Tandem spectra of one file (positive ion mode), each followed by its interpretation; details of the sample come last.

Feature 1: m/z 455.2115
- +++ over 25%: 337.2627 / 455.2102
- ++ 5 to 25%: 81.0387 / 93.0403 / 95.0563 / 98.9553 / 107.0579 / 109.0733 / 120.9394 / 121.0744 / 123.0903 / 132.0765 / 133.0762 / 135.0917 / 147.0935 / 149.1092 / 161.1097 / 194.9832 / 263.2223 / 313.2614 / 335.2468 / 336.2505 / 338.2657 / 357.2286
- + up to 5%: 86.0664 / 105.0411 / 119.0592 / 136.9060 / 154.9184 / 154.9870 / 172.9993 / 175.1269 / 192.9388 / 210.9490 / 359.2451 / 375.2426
Fragments with one fitting formula: 135.0917 C8H11N2+, 133.0762 C8H9N2+. RT 4.9 min.

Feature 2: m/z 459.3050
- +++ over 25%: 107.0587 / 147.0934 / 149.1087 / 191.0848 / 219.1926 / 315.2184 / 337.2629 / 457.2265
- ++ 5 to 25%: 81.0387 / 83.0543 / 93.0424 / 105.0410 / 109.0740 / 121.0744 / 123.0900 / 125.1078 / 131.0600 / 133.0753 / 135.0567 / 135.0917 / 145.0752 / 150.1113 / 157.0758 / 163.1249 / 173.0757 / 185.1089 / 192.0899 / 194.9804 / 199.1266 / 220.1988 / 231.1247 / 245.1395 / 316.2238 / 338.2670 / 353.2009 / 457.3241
Fragments with one fitting formula: 157.0758 C10H9N2+, 145.0752 C9H9N2+, 135.0917 C8H11N2+, 133.0753 C8H9N2+, 131.0600 C8H7N2+, 125.1078 C7H13N2+. RT 6.0 min.

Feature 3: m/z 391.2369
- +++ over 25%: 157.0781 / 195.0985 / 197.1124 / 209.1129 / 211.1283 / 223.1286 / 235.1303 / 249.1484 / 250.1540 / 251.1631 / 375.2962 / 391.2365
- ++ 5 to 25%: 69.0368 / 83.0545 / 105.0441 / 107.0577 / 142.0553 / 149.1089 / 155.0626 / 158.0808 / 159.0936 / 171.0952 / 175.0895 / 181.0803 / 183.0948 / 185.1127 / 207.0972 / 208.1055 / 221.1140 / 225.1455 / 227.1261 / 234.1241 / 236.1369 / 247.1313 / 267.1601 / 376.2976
Fragments with one fitting formula: 105.0441 C6H5N2+. RT 5.9 min.

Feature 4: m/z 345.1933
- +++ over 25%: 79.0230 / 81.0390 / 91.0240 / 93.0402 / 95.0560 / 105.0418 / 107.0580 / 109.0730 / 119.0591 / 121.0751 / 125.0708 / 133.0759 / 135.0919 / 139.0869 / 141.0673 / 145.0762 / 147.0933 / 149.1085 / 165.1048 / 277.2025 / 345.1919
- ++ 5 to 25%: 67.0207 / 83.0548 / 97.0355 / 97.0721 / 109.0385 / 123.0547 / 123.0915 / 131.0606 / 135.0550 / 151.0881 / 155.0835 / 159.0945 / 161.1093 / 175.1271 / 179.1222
Fragments with one fitting formula: 145.0762 C9H9N2+, 139.0869 C7H11N2O+, 135.0919 C8H11N2+, 133.0759 C8H9N2+, 131.0606 C8H7N2+, 123.0915 C7H11N2+. RT 5.2 min.

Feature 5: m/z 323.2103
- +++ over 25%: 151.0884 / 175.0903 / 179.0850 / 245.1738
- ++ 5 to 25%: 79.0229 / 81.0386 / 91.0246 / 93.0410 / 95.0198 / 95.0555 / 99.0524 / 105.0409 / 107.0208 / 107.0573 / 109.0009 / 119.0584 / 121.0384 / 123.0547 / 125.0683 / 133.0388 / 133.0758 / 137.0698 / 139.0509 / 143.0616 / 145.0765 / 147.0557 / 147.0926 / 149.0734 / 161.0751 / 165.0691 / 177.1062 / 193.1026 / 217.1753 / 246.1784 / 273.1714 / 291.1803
Fragments with one fitting formula: 145.0765 C9H9N2+, 133.0758 C8H9N2+. RT 5.2 min.

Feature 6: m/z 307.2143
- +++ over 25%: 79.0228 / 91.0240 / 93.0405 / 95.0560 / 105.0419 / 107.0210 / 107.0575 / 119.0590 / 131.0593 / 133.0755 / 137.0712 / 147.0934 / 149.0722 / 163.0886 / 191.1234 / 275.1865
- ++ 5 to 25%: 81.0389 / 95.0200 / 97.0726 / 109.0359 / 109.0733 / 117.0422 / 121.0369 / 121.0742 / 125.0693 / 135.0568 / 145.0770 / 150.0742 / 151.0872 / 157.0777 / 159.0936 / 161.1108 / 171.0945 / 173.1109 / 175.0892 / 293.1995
Precursor loses CH4O to 275.1865. Fragments with one fitting formula: 137.0712 C7H9N2O+, 133.0755 C8H9N2+. RT 4.9 min.

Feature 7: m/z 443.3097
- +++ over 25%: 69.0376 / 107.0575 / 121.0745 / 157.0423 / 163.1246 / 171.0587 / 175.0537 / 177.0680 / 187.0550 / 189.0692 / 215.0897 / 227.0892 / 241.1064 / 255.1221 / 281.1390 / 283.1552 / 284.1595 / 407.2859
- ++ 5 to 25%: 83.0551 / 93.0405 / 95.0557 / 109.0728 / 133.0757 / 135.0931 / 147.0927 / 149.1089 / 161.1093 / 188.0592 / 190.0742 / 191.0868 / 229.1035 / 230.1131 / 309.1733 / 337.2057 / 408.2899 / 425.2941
Precursor loses 2 H2O to 407.2859. Fragments with one fitting formula: 133.0757 C8H9N2+. RT 6.1 min.

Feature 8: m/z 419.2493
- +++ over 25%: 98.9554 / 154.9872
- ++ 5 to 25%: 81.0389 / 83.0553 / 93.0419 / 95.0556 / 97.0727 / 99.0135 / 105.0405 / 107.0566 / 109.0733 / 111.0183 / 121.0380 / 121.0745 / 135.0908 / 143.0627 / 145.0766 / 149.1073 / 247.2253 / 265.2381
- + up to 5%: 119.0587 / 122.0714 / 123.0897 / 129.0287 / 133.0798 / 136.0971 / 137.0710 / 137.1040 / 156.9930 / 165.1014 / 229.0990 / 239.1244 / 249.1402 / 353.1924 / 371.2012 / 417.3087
Fragments with one fitting formula: 149.1073 C9H13N2+, 135.0908 C8H11N2+, 111.0183 C4H3N2O2+. RT 5.4 min.

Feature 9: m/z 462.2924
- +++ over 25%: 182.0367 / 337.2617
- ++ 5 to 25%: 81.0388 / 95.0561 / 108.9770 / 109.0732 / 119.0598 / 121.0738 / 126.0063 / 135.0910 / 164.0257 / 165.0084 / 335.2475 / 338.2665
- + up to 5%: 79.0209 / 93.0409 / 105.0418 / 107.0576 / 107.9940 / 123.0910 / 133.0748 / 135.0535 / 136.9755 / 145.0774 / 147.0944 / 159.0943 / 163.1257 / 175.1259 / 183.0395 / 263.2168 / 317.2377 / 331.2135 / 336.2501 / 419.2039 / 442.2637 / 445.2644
Fragments with one fitting formula: 135.0910 C8H11N2+, 119.0598 C7H7N2+. RT 4.8 min.

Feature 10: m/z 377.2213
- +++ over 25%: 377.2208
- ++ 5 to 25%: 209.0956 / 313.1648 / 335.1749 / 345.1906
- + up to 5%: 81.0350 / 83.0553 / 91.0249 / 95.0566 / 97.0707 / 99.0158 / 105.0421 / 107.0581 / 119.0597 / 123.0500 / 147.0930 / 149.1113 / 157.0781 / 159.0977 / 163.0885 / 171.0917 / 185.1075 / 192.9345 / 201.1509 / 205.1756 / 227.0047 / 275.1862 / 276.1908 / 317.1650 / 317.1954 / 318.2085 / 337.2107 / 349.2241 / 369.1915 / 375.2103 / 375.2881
Precursor loses C3H6 to 335.1749. Fragments with one fitting formula: 171.0917 C11H11N2+, 119.0597 C7H7N2+. RT 5.1 min.

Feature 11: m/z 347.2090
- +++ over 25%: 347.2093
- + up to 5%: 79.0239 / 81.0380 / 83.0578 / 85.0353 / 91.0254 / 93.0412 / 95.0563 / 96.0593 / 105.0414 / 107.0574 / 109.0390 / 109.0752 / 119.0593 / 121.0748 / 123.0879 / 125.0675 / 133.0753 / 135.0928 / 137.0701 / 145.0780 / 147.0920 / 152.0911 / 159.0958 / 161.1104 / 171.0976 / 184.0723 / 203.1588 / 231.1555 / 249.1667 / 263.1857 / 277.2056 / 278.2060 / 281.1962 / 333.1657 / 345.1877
Fragments with one fitting formula: 147.0920 C9H11N2+, 133.0753 C8H9N2+, 109.0752 C6H9N2+, 109.0390 C5H5N2O+. RT 4.9 min.

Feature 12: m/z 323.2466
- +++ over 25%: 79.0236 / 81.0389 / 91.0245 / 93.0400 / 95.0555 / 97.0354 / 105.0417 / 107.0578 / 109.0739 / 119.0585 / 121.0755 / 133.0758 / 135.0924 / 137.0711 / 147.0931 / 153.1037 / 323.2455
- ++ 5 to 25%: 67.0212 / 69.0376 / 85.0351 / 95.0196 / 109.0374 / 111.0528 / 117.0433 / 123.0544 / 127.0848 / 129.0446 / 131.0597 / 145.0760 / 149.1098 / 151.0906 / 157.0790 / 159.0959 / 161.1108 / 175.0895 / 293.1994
Fragments with one fitting formula: 145.0760 C9H9N2+, 133.0758 C8H9N2+, 131.0597 C8H7N2+, 129.0446 C8H5N2+, 121.0755 C7H9N2+. RT 5.3 min.

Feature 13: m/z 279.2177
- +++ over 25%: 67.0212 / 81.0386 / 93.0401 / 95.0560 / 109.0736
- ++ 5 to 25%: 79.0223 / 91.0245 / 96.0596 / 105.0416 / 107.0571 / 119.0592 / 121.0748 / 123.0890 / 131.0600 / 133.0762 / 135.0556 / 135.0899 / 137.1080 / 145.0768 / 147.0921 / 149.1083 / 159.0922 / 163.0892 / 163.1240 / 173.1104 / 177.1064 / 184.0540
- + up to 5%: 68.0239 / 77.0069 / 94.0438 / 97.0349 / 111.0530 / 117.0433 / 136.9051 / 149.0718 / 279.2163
Fragments with one fitting formula: 147.0921 C9H11N2+, 137.1080 C8H13N2+, 133.0762 C8H9N2+. RT 5.1 min.

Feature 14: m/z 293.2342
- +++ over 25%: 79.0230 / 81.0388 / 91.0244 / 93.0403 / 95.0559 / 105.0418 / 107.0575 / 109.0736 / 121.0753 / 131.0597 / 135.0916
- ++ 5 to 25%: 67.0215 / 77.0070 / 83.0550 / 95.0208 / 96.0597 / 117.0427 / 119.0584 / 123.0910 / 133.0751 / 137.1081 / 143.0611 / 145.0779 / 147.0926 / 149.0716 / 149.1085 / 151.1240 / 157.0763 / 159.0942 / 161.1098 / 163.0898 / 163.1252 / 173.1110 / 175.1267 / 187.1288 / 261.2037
Fragments with one fitting formula: 137.1081 C8H13N2+, 135.0916 C8H11N2+, 123.0910 C7H11N2+, 121.0753 C7H9N2+. RT 5.6 min.

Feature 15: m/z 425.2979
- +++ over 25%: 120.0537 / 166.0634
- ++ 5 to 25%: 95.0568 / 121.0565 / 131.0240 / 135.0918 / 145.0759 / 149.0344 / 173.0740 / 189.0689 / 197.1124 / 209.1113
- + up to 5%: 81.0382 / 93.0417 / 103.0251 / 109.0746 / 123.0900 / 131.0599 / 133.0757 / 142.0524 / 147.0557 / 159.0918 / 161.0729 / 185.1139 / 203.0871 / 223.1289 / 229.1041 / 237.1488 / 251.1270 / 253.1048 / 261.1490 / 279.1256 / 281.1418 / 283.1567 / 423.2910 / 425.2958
Fragments with one fitting formula: 145.0759 C9H9N2+, 135.0918 C8H11N2+. RT 6.0 min.

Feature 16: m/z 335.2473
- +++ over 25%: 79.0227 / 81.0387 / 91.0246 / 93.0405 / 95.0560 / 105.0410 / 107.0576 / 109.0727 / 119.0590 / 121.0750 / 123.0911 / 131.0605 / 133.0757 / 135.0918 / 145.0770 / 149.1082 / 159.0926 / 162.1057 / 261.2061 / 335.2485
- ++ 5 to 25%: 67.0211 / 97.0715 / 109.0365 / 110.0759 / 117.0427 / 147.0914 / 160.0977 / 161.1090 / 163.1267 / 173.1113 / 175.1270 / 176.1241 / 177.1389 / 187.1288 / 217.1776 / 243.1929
Fragments with one fitting formula: 147.0914 C9H11N2+, 135.0918 C8H11N2+, 133.0757 C8H9N2+, 131.0605 C8H7N2+, 123.0911 C7H11N2+. RT 4.9 min.

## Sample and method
Source given for the study: Several mushrooms species
Instrument: impact HD
Study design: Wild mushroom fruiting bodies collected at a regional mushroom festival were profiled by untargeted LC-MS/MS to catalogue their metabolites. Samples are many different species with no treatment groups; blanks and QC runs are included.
Sample metadata: extract: methanol; material: mushroom fruiting body tissue; setting: wild collected, mushroom festival, rural
Project: Mount Pisgah Mushrooms 2019 Samples
